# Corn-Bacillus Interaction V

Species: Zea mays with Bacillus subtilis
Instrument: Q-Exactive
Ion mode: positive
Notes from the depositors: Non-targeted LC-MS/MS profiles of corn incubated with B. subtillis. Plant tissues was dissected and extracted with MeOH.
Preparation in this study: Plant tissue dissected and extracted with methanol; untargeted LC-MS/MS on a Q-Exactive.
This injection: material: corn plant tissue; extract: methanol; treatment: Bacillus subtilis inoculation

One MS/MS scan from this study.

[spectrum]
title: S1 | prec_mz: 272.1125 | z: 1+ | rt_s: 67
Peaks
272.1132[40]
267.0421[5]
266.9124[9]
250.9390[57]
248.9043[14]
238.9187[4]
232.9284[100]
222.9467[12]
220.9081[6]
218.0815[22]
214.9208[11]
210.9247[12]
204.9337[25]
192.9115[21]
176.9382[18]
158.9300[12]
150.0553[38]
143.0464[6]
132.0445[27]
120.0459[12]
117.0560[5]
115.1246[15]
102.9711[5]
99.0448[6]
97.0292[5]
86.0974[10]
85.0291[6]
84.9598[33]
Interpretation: Best ion formula, uncertain: C12H18NO6+. This spectrum alone may not be enough to confirm it. Some main peaks are unassigned, so the spectrum may be mixed.
